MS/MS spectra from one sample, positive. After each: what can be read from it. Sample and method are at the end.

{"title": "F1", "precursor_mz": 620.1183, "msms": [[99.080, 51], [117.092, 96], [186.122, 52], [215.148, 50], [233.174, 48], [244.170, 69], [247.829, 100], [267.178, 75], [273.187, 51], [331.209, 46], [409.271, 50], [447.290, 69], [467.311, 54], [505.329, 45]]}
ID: Fragments with one fitting formula: 117.092 C6H13O2+, 99.080 C6H11O+. Elutes at 9.6 min.

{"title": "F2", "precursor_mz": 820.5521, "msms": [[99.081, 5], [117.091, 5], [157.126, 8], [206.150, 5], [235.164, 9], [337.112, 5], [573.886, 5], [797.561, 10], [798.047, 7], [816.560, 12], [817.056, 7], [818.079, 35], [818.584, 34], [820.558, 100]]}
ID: Fragments with one fitting formula: 117.091 C6H13O2+, 99.081 C6H11O+. Elutes at 9.6 min.

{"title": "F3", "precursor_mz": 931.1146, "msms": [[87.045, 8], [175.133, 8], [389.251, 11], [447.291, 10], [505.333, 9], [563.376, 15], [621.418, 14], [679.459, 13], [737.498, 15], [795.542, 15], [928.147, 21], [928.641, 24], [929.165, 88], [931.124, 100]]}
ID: Fragments with one fitting formula: 87.045 C4H7O2+. Elutes at 9.6 min.

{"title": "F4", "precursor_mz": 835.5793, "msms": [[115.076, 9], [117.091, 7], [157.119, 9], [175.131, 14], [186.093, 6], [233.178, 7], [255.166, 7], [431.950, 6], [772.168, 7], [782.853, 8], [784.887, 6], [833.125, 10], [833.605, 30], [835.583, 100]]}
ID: Fragments with one fitting formula: 117.091 C6H13O2+. Elutes at 9.6 min.

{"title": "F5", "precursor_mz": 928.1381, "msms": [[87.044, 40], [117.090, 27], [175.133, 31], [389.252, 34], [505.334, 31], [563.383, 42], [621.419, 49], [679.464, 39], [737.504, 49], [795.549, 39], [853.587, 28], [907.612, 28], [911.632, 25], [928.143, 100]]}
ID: Fragments with one fitting formula: 87.044 C4H7O2+. Elutes at 9.6 min.

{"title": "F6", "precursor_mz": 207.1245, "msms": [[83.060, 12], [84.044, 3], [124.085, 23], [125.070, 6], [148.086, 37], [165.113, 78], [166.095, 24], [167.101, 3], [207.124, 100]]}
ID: Ion formula C10H15N4O+; adduct and structure open. This scan alone may not settle the call. (p = 0.94). Elutes at 9.6 min.
Annotated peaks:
  207.124 = precursor
  165.113 = C8H13N4+ loss of C2H2O
  148.086 = C8H10N3+ loss of C2H5NO
  84.044 = C4H6NO+
  83.060 = C4H7N2+

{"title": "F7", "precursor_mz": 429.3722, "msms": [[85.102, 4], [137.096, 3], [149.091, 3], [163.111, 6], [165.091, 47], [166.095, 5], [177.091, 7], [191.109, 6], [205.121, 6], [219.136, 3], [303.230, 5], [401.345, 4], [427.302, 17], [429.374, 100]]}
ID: Ion formula C29H49O2+; adduct and structure open. This scan alone may not settle the call. (p = 0.97). Elutes at 9.7 min.
Annotated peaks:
  429.374 = precursor
  177.091 = C11H13O2+
  165.091 = C10H13O2+
  163.111 = C11H15O+
  137.096 = C9H13O+
  85.102 = C6H13+

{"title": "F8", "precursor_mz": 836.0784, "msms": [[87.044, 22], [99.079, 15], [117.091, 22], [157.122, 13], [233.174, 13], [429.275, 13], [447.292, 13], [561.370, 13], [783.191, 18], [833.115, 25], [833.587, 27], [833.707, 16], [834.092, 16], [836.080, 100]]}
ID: Fragments with one fitting formula: 117.091 C6H13O2+, 87.044 C4H7O2+. Elutes at 9.6 min.

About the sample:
Sample origin: Homo sapiens
Acquired on: maXis
Run details: material: feces
Project: Danone fermentation study
